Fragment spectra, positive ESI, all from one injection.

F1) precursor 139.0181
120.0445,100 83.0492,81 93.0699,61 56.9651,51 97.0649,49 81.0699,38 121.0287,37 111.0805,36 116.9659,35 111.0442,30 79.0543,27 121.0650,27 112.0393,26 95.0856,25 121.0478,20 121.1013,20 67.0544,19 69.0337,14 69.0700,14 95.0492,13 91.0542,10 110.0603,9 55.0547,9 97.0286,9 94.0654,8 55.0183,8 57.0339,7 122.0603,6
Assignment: Small ions: 55.0547 C4H7+. No confident formula. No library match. tR 3.7 min.

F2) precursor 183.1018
183.1016,100(precursor) 72.0808,13 123.0441,11(C7H7O2+ (C3H8O lost)) 100.0757,11 95.0492,5(C6H7O+ (C4H8O2 lost)) 67.0544,4(C5H7+ (C5H8O3 lost)) 57.0702,4(C4H9+ (C6H6O3 lost)) 95.0855,3(C7H11+ (C3H4O3 lost)) 93.0700,2(C7H9+ (C3H6O3 lost)) 109.1013,2(C8H13+ (C2H2O3 lost)) 156.1384,2 81.0335,2(C5H5O+ (C5H10O2 lost)) 83.0491,2(C5H7O+ (C5H8O2 lost)) 119.0856,2(C9H11+ (CH2O2 + H2O lost)) 137.0960,1(C9H13O+ (CH2O2 lost)) 165.0909,1(C10H13O2+ (H2O lost)) 111.0442,1(C6H7O2+ (C4H8O lost)) 55.0546,1(C4H7+ (C6H8O3 lost)) 91.0542,1(C7H7+ (C3H8O3 lost)) 79.0542,1(C6H7+ (C4H8O3 lost)) 81.0699,1(C6H9+ (C4H6O3 lost)) 123.0803,1(C8H11O+ (C2H4O2 lost)) 139.0757,1(C8H11O2+ (C2H4O lost)) 85.0647,1(C5H9O+ (C5H6O2 lost)) 125.0599,1(C7H9O2+ (C3H6O lost)) 55.0181,1(C3H3O+ (C7H12O2 lost)) 98.9841,1 124.0475,1
Assignment: The ion is C10H15O3+. (p = 0.98). tR 3.6 min.

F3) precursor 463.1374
463.1365,100(precursor) 445.1256,34(C24H22NaO7+ (H2O lost)) 243.0629,18(C12H12NaO4+) 217.0473,11(C10H10NaO4+) 446.1286,5 225.1120,3(C12H17O4+) 207.1018,3(C12H15O3+) 165.0895,3(C8H14NaO2+) 365.0470,2 187.0751,2(C12H11O2+) 227.0678,2(C12H12NaO3+) 373.1059,2(C21H18NaO5+ (C3H6O3 lost)) 218.0503,2 202.1806,2 149.0600,2(C9H9O2+) 244.0660,2 147.0807,1 225.0521,1 249.1079,1 205.0853,1 135.0442,1 151.0730,1 245.0777,1
Assignment: Best ion formula, uncertain: C24H24NaO8+. A better scan would help confirm this. (p = 0.63). tR 3.7 min.

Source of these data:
Species: Alternaria
Mass spectrometer: Q Exactive
Method: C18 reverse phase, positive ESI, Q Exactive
Material: fungal culture extract
Time: 3 weeks
Extract: ethyl acetate
Project: Chemical and Genetic Fungal Diversity
